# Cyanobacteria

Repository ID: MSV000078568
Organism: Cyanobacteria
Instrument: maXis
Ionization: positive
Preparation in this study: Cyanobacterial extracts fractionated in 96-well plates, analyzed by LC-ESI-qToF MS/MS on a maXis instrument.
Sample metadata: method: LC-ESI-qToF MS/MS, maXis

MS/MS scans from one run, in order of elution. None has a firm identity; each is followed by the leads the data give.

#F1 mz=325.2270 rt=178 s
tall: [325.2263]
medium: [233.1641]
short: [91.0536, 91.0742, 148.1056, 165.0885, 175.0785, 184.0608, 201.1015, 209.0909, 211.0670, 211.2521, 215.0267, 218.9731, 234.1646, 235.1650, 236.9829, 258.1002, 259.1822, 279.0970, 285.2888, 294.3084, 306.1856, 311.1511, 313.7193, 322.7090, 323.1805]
Ion formula probably C21H29N2O+.
Fragment ions: 91.0536 = C7H7+; 201.1015 = C12H13N2O+; 233.1641 = C14H21N2O+ (C7H8 lost); 259.1822 = C16H23N2O+ (C5H6 lost); 325.2263 = C21H29N2O+ (precursor)

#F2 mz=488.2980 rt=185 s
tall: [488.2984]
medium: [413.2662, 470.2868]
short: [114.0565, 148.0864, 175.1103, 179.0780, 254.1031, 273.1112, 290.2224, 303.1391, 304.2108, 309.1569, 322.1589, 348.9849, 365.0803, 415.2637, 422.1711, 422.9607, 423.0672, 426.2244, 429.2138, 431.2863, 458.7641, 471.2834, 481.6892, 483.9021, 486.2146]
Ion formula probably C26H43NNaO6+.
Fragment ions: 114.0565 = C5H8NO2+; 254.1031 = C12H16NO5+; 273.1112 = C14H18NaO4+; 304.2108 = C15H30NO5+; 322.1589 = C15H25NNaO5+; 413.2662 = C24H38NaO4+ (C2H5NO2 lost); 470.2868 = C26H41NNaO5+ (H2O lost); 488.2984 = C26H43NNaO6+ (precursor)

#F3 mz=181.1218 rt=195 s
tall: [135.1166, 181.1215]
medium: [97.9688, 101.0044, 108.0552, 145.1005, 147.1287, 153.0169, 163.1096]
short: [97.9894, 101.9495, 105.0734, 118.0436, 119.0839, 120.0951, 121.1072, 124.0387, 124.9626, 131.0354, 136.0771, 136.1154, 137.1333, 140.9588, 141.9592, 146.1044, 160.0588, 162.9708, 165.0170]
Ion formula probably C11H17O2+.

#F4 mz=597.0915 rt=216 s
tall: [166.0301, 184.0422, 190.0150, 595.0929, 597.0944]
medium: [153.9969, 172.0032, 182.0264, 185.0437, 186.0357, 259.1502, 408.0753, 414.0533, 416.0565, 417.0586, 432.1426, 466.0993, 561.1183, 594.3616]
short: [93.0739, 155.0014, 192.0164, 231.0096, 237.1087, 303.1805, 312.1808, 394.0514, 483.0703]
Ion formula probably C23H31Cl2N2O8S2+.
Fragment ions: 182.0264 = C8H8NO2S+; 184.0422 = C8H10NO2S+; 561.1183 = C23H30ClN2O8S2+ (HCl lost)

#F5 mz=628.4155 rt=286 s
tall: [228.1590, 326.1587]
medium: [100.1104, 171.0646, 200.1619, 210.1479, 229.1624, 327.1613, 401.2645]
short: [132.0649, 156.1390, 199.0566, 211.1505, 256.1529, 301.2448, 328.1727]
Ion formula probably C32H58N3O9+.
Fragment ions: 100.1104 = C6H14N+; 132.0649 = C5H10NO3+; 156.1390 = C9H18NO+; 171.0646 = C8H11O4+; 199.0566 = C4H11N2O7+; 210.1479 = C12H20NO2+; 228.1590 = C12H22NO3+; 301.2448 = C16H33N2O3+; 401.2645 = C20H37N2O6+

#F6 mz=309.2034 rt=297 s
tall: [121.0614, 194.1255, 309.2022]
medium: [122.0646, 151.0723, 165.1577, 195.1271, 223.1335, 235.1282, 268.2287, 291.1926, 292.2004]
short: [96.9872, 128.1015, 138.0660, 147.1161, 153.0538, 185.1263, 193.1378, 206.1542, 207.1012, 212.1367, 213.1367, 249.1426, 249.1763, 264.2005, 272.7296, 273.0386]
Likely formula C16H30O4 ([M+Na]+, ion C16H30NaO4+). A better scan would help confirm this.
Fragment ions: 121.0614 = C6H10NaO+; 151.0723 = C7H12NaO2+; 207.1012 = C10H16NaO3+; 235.1282 = C12H20NaO3+ (C4H10O lost); 291.1926 = C16H28NaO3+ (H2O lost); 309.2022 = C16H30NaO4+ (precursor)

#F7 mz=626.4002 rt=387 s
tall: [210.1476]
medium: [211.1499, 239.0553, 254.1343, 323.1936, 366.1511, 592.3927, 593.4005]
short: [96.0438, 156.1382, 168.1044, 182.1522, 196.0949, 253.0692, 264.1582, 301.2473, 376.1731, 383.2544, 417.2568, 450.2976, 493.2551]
Ion formula probably C32H56N3O9+.
Chance of each structure for C32H55N3O9 [M+H]+: Enniatin J2, CCC(C)C1C(=O)OC(C(C)C)C(=O)N(C)C(C)C(=O)OC(C(C)C)C(=O)N(C)C(C(C)C)C(=O)OC(C(C)C)C(=O)N1C: 0.07; Enniatin J3, CCC(C)C1C(=O)OC(C(C)C)C(=O)N(C)C(C(C)C)C(=O)OC(C(C)C)C(=O)N(C)C(C)C(=O)OC(C(C)C)C(=O)N1C: 0.03; not listed: 0.90
Fragment ions: 96.0438 = C5H6NO+; 156.1382 = C9H18NO+; 182.1522 = C11H20NO+; 210.1476 = C12H20NO2+; 239.0553 = C11H11O6+; 254.1343 = C8H20N3O6+; 301.2473 = C16H33N2O3+; 376.1731 = C15H26N3O8+; 383.2544 = C20H35N2O5+; 417.2568 = C20H37N2O7+

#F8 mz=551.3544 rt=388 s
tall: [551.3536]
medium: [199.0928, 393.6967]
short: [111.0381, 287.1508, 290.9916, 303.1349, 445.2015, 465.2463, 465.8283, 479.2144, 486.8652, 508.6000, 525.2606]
Ion formula probably C29H52NaO8+. This ion alone may not settle the call.

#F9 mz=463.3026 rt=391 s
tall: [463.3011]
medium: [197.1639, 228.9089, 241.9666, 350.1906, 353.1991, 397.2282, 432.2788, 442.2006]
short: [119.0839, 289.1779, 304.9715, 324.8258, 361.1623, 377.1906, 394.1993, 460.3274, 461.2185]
Ion formula probably C25H44NaO6+. This ion alone may not settle the call.

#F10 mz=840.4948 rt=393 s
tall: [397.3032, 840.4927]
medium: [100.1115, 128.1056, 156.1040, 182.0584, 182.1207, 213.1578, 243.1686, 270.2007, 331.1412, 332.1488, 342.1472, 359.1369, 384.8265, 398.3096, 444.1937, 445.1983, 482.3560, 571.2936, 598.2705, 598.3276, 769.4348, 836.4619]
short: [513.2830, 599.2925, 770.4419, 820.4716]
Likely Apratoxin A, CCC(C)C1C(=O)N2CCCC2C(=O)OC(C(C)(C)C)CC(C)CC(O)C(C)C2=NC(C=C(C)C(=O)NC(Cc3ccc(OC)cc3)C(=O)N(C)C(C)C(=O)N1C)CS2 or a close isomer (C45H69N5O8S, [M+H]+). Class: Peptidomimetics.
Chance of each structure for C45H69N5O8S [M+H]+: Apratoxin A, CCC(C)C1C(=O)N2CCCC2C(=O)OC(C(C)(C)C)CC(C)CC(O)C(C)C2=NC(C=C(C)C(=O)NC(Cc3ccc(OC)cc3)C(=O)N(C)C(C)C(=O)N1C)CS2: 0.79; not listed: 0.21
Fragment ions: 100.1115 = C6H14N+; 243.1686 = C12H23N2O3+; 270.2007 = C14H28N3S+; 571.2936 = C30H43N4O5S+; 598.2705 = C30H40N5O6S+; 599.2925 = C31H43N4O6S+; 769.4348 = C45H61N4O5S+ (H9NO3 lost); 770.4419 = C42H64N3O8S+ (C3H6N2 lost); 840.4927 = C45H70N5O8S+ (precursor)

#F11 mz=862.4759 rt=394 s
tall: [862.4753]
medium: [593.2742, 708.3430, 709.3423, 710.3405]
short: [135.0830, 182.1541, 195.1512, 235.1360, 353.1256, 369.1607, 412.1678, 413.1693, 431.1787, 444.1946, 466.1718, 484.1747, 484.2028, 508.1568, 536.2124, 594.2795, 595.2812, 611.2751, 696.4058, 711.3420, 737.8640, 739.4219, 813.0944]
Likely Apratoxin A, CCC(C)C1C(=O)N2CCCC2C(=O)OC(C(C)(C)C)CC(C)CC(O)C(C)C2=NC(C=C(C)C(=O)NC(Cc3ccc(OC)cc3)C(=O)N(C)C(C)C(=O)N1C)CS2 or a close isomer (C45H69N5O8S, [M+Na]+).
Chance of each structure for C45H69N5O8S [M+Na]+: Apratoxin A, CCC(C)C1C(=O)N2CCCC2C(=O)OC(C(C)(C)C)CC(C)CC(O)C(C)C2=NC(C=C(C)C(=O)NC(Cc3ccc(OC)cc3)C(=O)N(C)C(C)C(=O)N1C)CS2: 0.71; not listed: 0.29
Fragment ions: 135.0830 = C6H15OS+; 182.1541 = C11H20NO+; 195.1512 = C11H19N2O+; 235.1360 = C11H23O3S+; 709.3423 = C37H54N2NaO8S+; 862.4753 = C45H69N5NaO8S+ (precursor)

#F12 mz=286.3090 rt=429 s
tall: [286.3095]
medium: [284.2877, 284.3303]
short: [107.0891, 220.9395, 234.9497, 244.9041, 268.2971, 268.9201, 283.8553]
Ion formula probably C18H40NO+. A better scan would help confirm this.

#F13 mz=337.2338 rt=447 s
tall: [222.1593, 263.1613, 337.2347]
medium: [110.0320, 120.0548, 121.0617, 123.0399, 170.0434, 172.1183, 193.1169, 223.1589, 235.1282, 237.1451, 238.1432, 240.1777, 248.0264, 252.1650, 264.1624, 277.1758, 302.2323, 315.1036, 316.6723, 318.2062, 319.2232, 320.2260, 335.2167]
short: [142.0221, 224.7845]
Ion formula probably C18H34NaO4+. A better scan would help confirm this.
Fragment ions: 121.0617 = C6H10NaO+; 123.0399 = C5H8NaO2+; 235.1282 = C12H20NaO3+; 237.1451 = C12H22NaO3+; 263.1613 = C14H24NaO3+ (C4H10O lost); 277.1758 = C15H26NaO3+ (C3H8O lost); 319.2232 = C18H32NaO3+ (H2O lost); 337.2347 = C18H34NaO4+ (precursor)

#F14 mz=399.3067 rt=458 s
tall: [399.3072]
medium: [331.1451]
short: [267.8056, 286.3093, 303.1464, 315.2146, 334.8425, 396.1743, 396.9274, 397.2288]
Ion formula probably C21H44NaO5+. This ion alone may not settle the call.

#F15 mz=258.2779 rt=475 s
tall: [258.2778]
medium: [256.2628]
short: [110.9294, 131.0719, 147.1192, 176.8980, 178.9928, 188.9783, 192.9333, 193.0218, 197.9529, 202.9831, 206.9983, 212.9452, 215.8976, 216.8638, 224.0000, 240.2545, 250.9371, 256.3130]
Ion formula probably C16H36NO+. A better scan would help confirm this.

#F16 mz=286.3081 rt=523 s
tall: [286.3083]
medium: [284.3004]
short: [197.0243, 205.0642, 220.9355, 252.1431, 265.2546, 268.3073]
Ion formula probably C18H40NO+. A better scan would help confirm this.

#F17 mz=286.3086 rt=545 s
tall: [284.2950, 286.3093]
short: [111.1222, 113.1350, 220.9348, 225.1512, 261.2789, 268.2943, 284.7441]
Ion formula probably C18H40NO+. A better scan would help confirm this.

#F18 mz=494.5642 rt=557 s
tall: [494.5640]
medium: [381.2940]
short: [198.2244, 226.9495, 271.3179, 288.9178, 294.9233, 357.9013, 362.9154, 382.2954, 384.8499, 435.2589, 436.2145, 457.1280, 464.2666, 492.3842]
Ion formula probably C34H72N+. A better scan would help confirm this.

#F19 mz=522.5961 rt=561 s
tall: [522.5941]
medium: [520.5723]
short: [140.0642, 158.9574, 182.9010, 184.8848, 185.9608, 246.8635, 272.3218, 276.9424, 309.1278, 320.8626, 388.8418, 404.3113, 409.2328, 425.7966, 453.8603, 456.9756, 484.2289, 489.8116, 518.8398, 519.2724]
Ion formula probably C36H76N+. A better scan would help confirm this.
